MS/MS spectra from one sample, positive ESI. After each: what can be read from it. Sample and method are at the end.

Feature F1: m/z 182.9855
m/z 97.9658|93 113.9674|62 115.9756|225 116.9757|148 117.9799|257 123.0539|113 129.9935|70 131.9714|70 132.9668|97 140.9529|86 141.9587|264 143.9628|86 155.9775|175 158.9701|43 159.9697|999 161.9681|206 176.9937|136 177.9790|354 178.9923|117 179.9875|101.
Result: Likely inorganic or metal-containing ion. Observed at 523 s.

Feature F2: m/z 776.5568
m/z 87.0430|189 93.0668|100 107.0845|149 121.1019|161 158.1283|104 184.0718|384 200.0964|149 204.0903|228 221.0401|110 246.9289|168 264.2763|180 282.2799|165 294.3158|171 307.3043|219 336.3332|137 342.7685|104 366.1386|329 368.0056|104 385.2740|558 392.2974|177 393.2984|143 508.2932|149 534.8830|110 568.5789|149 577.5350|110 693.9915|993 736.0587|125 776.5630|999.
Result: Best ion formula, uncertain: C45H79NO7P+. Observed at 726 s.

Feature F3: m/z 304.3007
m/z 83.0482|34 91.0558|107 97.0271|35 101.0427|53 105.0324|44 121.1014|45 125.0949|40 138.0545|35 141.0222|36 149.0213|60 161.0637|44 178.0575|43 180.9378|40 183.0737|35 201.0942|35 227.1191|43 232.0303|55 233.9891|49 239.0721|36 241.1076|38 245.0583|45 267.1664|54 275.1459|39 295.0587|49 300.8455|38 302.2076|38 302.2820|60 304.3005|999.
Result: Best ion formula, uncertain: C21H38N+. Observed at 902 s.

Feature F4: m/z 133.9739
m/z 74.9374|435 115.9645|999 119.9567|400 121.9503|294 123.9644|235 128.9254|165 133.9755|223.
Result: Likely inorganic or metal-containing ion. Observed at 695 s.

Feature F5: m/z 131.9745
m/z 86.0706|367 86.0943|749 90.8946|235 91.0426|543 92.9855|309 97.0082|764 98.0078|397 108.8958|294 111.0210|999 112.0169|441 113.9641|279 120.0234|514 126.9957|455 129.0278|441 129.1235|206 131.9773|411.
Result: Losses from the precursor: H2O to 113.9641. Formula: undetermined. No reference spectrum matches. Observed at 512 s.

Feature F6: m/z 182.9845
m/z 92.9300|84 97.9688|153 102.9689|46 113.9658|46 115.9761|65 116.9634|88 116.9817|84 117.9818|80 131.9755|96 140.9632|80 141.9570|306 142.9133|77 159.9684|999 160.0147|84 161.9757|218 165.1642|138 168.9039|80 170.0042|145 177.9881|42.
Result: Likely inorganic or metal-containing ion. Observed at 479 s.

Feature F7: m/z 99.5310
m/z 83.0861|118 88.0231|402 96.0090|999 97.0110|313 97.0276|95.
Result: Formula: undetermined. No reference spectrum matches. Observed at 427 s.

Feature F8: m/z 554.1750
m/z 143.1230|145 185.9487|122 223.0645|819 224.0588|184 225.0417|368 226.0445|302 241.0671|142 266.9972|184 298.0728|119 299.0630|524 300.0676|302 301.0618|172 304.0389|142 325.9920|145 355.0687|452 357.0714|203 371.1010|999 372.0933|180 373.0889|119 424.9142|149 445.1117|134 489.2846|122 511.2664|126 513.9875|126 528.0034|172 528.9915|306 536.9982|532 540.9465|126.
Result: Likely siloxane background ion. This scan alone may not settle the call. Observed at 608 s.

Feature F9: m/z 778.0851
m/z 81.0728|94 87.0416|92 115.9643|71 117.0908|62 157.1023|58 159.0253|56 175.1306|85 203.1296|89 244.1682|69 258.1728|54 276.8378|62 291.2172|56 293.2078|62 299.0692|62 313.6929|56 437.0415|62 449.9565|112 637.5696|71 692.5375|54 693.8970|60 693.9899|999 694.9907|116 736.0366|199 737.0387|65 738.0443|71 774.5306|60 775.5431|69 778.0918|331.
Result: Losses from the precursor: C3H6 to 736.0366. Formula: undetermined. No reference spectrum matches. Observed at 797 s.

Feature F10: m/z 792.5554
m/z 125.0001|75(C2H6O4P+) 140.0686|51 145.0989|70 147.1215|60 184.0443|61 184.0736|999(C5H15NO4P+) 185.0747|118 201.1664|51 284.8204|53 287.1038|51(C13H20O5P+) 307.9783|66 308.2976|215(C20H38NO+) 371.7858|49 385.2663|51 576.6908|58 605.5488|319(C39H73O4+) 606.5536|153 647.3496|51 647.4002|51 651.5449|440 652.5400|73 653.5597|65 654.5334|51 788.6171|112 789.6136|172 790.5373|61 790.5824|60 792.5583|247(precursor).
Result: Best ion formula, uncertain: C45H79NO8P+. Class: Glycerophospholipids. Observed at 690 s.

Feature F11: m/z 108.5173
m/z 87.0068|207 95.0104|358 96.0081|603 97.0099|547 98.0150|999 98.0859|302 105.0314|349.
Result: Formula: undetermined. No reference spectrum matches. Observed at 617 s.

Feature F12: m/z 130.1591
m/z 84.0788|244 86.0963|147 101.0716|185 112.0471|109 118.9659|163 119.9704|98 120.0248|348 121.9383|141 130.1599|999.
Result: Ion formula C8H20N+; adduct and structure open. Observed at 816 s.

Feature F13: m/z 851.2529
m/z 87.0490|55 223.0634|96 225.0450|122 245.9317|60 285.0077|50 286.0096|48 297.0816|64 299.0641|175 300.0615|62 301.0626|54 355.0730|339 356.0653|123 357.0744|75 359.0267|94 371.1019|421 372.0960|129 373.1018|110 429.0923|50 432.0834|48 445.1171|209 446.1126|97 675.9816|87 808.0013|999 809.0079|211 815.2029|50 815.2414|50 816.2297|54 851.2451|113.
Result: Likely siloxane background ion. Observed at 793 s.

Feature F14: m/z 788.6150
m/z 79.0534|45(C6H7+) 91.0529|49 124.9994|95(C2H6O4P+) 146.9808|45 165.0147|47 179.0294|41 184.0743|999(C5H15NO4P+) 185.0768|72 201.1651|62(C15H21+) 224.9660|59 264.2576|97 267.2699|51(C18H35O+) 308.2737|47 308.2983|83 331.2902|51 354.2726|62 385.2728|52 421.0352|47 441.7573|45 576.5734|52(C38H74NO2+) 594.5847|41(C38H76NO3+) 604.5750|47 605.5466|351 606.5646|133(C42H72NO+) 651.5361|169 652.5424|86(C39H75NO4P+) 785.5734|44 788.6164|453(precursor).
Result: Probably PC 36:1, C44H86NO8P, as [M+H]+. Observed at 655 s.

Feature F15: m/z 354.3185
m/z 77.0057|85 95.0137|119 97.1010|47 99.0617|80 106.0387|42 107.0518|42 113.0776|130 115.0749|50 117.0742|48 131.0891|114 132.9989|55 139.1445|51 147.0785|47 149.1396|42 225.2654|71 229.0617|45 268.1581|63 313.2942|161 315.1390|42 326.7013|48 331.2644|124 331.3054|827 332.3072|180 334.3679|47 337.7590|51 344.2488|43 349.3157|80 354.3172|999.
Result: Formula: undetermined. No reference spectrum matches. Observed at 576 s.

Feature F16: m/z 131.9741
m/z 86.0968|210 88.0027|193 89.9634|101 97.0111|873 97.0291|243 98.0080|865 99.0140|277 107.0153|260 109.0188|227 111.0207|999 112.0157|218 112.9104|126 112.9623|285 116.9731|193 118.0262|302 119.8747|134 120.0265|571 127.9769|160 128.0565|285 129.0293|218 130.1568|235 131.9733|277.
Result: Losses from the precursor: C2H2O to 89.9634. Formula: undetermined. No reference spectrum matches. Observed at 587 s.

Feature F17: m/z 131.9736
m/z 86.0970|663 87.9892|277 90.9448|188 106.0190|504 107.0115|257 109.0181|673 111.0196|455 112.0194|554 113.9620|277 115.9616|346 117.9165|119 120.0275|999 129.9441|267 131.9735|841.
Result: Losses from the precursor: H2O to 113.9620. Formula: undetermined. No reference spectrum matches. Observed at 546 s.

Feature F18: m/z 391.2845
m/z 89.0611|93 95.0847|135(C7H11+) 113.1325|59(C8H17+) 119.0837|44 120.0514|46 133.0847|53 147.0691|44 149.0239|999(C8H5O3+) 157.0670|66 167.0328|253 179.0137|49 199.0286|57 202.0228|44 217.9982|49 231.0174|63 254.9933|51 255.1447|82 257.2124|44(C15H29O3+) 270.0702|51 293.9389|49 327.1397|47 328.1678|53 340.3731|44 346.0638|57 347.1811|158 354.0063|53 370.1992|70 377.2319|68.
Result: Tentatively Dioctyl Phthalate, CCCCCCCCOC(=O)c1ccccc1C(=O)OCCCCCCCC or a related isomer (C24H38O4, [M+H]+). Observed at 901 s.
Structure candidates for C24H38O4 [M+H]+, most likely first: 2-hexadecoxycarbonylbenzoic acid, CCCCCCCCCCCCCCCCOC(=O)c1ccccc1C(=O)O, p=0.07; Dioctyl Phthalate, CCCCCCCCOC(=O)c1ccccc1C(=O)OCCCCCCCC, p=0.04; other, p=0.89

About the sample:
MS platform: maXis
Study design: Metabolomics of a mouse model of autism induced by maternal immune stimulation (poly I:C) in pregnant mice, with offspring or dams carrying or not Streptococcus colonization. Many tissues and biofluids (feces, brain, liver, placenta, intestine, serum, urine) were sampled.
Run type: blank
Data set: CalTech murine model autism study 2nd set
